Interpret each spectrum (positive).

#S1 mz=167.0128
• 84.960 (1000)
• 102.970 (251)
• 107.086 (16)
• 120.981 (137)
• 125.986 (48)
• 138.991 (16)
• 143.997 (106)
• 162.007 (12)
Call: Likely inorganic or metal-containing ion. Confidence 0.80. tR 473 s.

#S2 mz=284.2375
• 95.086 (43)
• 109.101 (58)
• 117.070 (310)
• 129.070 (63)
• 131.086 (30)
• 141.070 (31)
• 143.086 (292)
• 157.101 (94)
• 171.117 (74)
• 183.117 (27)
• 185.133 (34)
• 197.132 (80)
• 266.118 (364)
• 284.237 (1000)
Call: Composition C20H30N+; not identified further. Confidence 1.00. tR 551 s.
Peak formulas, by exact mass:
  95.086 C7H11+
  109.101 C8H13+
  117.070 C9H9+
  129.070 C10H9+
  131.086 C10H11+
  141.070 C11H9+
  143.086 C11H11+
  157.101 C12H13+
  171.117 C13H15+
  183.117 C14H15+
  185.133 C14H17+ loss of C6H13N
  197.132 C15H17+ loss of C5H13N
  284.237 precursor

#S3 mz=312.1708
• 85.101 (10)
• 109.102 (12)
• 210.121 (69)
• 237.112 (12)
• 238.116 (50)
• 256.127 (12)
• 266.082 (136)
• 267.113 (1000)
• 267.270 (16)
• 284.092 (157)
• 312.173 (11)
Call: Neutral losses: C2H7N to 267.113. Candidate ion formulas, none certain: C18H22N3O2+ 0.42. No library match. tR 555 s.

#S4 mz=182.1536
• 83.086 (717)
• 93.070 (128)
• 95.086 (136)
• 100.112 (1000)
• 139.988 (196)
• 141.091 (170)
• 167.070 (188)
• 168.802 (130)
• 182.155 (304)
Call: Best ion formula, uncertain: C11H20NO+. Confidence 0.61. tR 573 s.
Peak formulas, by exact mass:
  83.086 C6H11+ loss of C5H9NO
  93.070 C7H9+ loss of C4H11NO
  95.086 C7H11+ loss of C4H9NO
  100.112 C6H14N+ loss of C5H6O
  182.155 precursor

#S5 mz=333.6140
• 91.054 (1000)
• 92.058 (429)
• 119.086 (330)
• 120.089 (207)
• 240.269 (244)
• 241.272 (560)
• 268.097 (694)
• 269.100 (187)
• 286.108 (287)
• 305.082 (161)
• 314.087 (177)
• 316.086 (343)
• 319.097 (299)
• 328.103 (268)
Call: By mass alone: 119.086 C9H11+, 91.054 C7H7+. Possible markers: 91.054 (benzyl or tropylium). No confident formula. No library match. tR 580 s.

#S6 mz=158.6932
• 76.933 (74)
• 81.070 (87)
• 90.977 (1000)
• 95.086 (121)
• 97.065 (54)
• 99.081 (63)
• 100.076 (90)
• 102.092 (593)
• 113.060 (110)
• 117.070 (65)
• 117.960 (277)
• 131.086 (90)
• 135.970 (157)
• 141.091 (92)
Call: Likely inorganic or metal-containing ion. Confidence 0.80. tR 583 s.

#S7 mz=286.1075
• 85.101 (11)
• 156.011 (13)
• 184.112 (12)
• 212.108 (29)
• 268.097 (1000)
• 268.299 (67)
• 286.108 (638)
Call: Likely Coumarin 343, O=C(O)c1cc2cc3c4c(c2oc1=O)CCCN4CCC3 (C16H15NO4, [M+H]+). Class: Coumarins and derivatives. Confidence 0.81. tR 587 s.
Structure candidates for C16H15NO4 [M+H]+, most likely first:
  Coumarin 343, O=C(O)c1cc2cc3c4c(c2oc1=O)CCCN4CCC3 (0.81)
  not listed (0.19)
Peak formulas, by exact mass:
  268.097 C16H14NO3+ loss of H2O
  286.108 precursor

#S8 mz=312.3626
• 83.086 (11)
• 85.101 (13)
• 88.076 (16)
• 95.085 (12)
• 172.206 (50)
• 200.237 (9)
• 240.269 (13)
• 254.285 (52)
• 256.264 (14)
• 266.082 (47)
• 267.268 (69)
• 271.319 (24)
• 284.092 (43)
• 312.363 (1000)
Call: Best ion formula, uncertain: C21H46N+. tR 595 s.

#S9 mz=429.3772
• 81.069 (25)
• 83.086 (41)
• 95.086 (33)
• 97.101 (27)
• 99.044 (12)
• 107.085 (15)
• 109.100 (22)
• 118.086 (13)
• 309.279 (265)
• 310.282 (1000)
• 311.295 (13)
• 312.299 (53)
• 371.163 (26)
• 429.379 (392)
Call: Best ion formula, uncertain: C25H50NO4+. What was isolated is the M+1 isotope of that ion. tR 599 s.

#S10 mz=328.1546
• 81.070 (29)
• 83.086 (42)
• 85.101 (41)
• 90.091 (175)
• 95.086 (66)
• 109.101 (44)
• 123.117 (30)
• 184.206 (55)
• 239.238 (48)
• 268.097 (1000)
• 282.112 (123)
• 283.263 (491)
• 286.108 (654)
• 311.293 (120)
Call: C19H22NO4+; most likely C19H21NO4 as [M+H]+. No structure assigned. Confidence 0.82. tR 602 s.
Peak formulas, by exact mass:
  83.086 C6H11+
  85.101 C6H13+
  90.091 C4H12NO+
  95.086 C7H11+
  109.101 C8H13+
  268.097 C16H14NO3+ loss of C3H8O
  282.112 C17H16NO3+ loss of C2H6O
  286.108 C16H16NO4+ loss of C3H6

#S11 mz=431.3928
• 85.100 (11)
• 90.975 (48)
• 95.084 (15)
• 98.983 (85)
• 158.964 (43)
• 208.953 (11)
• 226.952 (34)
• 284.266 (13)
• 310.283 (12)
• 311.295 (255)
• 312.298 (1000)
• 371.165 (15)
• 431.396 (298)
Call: Best ion formula, uncertain: C25H52NO4+. What was isolated is the M+1 isotope of that ion. tR 603 s.

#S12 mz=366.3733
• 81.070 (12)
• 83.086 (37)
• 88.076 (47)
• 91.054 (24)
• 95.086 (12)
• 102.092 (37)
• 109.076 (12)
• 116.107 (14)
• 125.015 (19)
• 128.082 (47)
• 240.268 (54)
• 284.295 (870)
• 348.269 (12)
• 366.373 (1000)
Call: Tentatively N-cyclohexyloctadecanamide, CCCCCCCCCCCCCCCCCC(=O)NC1CCCCC1 or a related isomer (C24H47NO, [M+H]+). Confidence 0.68. tR 618 s.
Structure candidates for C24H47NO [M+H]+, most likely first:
  N-cyclohexyloctadecanamide, CCCCCCCCCCCCCCCCCC(=O)NC1CCCCC1 (0.68)
  not listed (0.32)
Peak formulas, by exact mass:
  83.086 C6H11+
  88.076 C4H10NO+
  102.092 C5H12NO+
  240.268 C16H34N+
  284.295 C18H38NO+ loss of C6H10
  366.373 precursor

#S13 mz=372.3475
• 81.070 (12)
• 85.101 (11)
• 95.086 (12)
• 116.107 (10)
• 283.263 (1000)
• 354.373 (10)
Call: Tentatively 2-hexadecanoyloxyethyl-(2-hydroxyethyl)-dimethylazanium, CCCCCCCCCCCCCCCC(=O)OCC[N+](C)(C)CCO or a related isomer (C22H46NO3, [M]+). Confidence 0.68. tR 621 s.
Structure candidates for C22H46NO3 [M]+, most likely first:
  2-hexadecanoyloxyethyl-(2-hydroxyethyl)-dimethylazanium, CCCCCCCCCCCCCCCC(=O)OCC[N+](C)(C)CCO (0.68)
  not listed (0.32)
Peak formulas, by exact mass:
  283.263 C18H35O2+ loss of C4H11NO

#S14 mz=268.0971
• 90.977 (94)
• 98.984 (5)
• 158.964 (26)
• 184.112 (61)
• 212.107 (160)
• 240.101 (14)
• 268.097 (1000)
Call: Best ion formula, uncertain: C16H14NO3+. Possibly formed in the source. Confidence 0.87. tR 629 s.
Peak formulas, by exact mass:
  184.112 C13H14N+ loss of C3O3
  212.107 C14H14NO+ loss of C2O2
  240.101 C15H14NO2+ loss of CO
  268.097 precursor

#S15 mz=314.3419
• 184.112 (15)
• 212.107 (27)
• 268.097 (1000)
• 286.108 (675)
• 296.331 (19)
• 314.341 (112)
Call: Best ion formula, uncertain: C20H44NO+. This scan alone may not settle the call. Much of the strong signal is not assigned to this ion. tR 643 s.

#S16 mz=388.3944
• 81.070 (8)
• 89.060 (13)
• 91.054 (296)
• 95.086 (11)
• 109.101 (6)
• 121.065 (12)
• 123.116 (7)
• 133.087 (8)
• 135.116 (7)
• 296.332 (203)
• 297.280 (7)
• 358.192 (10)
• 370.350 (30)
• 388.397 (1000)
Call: Candidate ion formulas, none certain: C27H50N+ 0.82. If C27H50N+: assigned ions: 296.332 C20H42N+, 91.054 C7H7+. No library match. tR 646 s.

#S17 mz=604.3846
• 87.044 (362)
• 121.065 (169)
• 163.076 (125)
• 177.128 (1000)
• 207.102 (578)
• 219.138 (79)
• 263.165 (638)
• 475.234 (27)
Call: Likely Cc1cc(CCC(=O)OCCOCCOCCOC(=O)CCc2cc(C)c(O)c(C(C)(C)C)c2)cc(C(C)(C)C)c1O (C34H50O8, [M+NH4]+). Confidence 0.85. tR 648 s.
Structure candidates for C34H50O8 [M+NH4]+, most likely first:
  Cc1cc(CCC(=O)OCCOCCOCCOC(=O)CCc2cc(C)c(O)c(C(C)(C)C)c2)cc(C(C)(C)C)c1O (0.85)
  not listed (0.15)
Peak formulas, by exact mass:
  87.044 C4H7O2+
  121.065 C8H9O+
  163.076 C10H11O2+
  177.128 C12H17O+ (*Cc1cc(C)c(O)c(C(C)(C)C)c1)
  207.102 C12H15O3+
  219.138 C14H19O2+ (*C(=O)CCc1cc(C)c(O)c(C(C)(C)C)c1)
  263.165 C16H23O3+ (*CCOC(=O)CCc1cc(C)c(O)c(C(C)(C)C)c1)

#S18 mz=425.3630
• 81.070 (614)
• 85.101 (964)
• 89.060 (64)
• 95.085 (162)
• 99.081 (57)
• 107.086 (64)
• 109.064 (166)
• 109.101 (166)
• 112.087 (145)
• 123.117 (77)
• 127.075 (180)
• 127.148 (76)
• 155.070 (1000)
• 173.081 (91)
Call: Likely DINCH, CC(C)CCCCCCOC(=O)C1CCCCC1C(=O)OCCCCCCC(C)C (C26H48O4, [M+H]+). Confidence 0.79. tR 660 s.
Structure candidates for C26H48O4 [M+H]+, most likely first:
  DINCH, CC(C)CCCCCCOC(=O)C1CCCCC1C(=O)OCCCCCCC(C)C (0.79)
  dinonyl cyclohexane-1,2-dicarboxylate, CCCCCCCCCOC(=O)C1CCCCC1C(=O)OCCCCCCCCC (0.04)
  not listed (0.17)
Peak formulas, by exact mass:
  81.070 C6H9+
  85.101 C6H13+ (*CCCC(C)C)
  95.085 C7H11+
  99.081 C6H11O+
  107.086 C8H11+
  109.064 C7H9O+
  109.101 C8H13+
  123.117 C9H15+
  127.075 C7H11O2+
  127.148 C9H19+ (*CCCCCCC(C)C)
  155.070 C8H11O3+
  173.081 C8H13O4+

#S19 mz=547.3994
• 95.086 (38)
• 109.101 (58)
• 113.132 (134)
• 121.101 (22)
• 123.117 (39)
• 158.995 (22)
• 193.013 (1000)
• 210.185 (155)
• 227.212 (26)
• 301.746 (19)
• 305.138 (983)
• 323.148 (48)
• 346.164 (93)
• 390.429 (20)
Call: C33H55O6+; most likely C33H54O6 as [M+H]+. No structure assigned. Confidence 0.98. tR 665 s.
Structure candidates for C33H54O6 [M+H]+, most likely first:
  Tris(2-ethylhexyl)trimellitate, CCCCC(CC)COC(=O)c1ccc(C(=O)OCC(CC)CCCC)c(C(=O)OCC(CC)CCCC)c1 (0.30)
  trioctyl benzene-1,2,4-tricarboxylate, CCCCCCCCOC(=O)c1ccc(C(=O)OCCCCCCCC)c(C(=O)OCCCCCCCC)c1 (0.15)
  tris(6-methylheptyl) benzene-1,2,4-tricarboxylate, CC(C)CCCCCOC(=O)c1ccc(C(=O)OCCCCCC(C)C)c(C(=O)OCCCCCC(C)C)c1 (0.14)
  not listed (0.41)
Peak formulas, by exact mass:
  109.101 C8H13+
  113.132 C8H17+
  193.013 C9H5O5+
  305.138 C17H21O5+
  323.148 C17H23O6+

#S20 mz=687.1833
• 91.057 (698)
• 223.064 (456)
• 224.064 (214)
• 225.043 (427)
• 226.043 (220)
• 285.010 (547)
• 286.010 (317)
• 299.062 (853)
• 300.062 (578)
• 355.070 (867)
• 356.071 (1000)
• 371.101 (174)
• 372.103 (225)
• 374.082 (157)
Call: Likely siloxane background ion. Confidence 0.95. tR 665 s.

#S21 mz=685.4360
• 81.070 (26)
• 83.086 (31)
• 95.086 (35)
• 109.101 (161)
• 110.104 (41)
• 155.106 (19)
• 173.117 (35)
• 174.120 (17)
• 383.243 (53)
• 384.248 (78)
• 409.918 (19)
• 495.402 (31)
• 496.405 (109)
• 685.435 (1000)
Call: Likely Tris(2,4-di-tert-butylphenyl)phosphate, CC(C)(C)c1ccc(OP(=O)(Oc2ccc(C(C)(C)C)cc2C(C)(C)C)Oc2ccc(C(C)(C)C)cc2C(C)(C)C)c(C(C)(C)C)c1 (C42H63O4P, [M+Na]+). This ion alone may not settle the call. Confidence 0.74. tR 682 s.
Peak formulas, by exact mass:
  81.070 C6H9+
  83.086 C6H11+
  95.086 C7H11+
  109.101 C8H13+
  685.435 precursor

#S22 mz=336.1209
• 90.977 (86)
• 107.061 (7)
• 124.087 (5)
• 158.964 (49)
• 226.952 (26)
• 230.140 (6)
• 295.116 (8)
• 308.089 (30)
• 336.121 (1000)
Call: Neutral losses: C2H4 to 308.089. By mass alone: 124.087 C6H10N3+, 107.061 C6H7N2+. No confident formula. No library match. tR 781 s.

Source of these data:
Acquired on: Q Exactive
Study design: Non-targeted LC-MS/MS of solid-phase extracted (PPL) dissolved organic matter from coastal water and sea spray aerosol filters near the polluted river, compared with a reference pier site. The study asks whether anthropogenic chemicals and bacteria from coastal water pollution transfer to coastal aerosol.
Sample metadata: run type: blank
Dataset: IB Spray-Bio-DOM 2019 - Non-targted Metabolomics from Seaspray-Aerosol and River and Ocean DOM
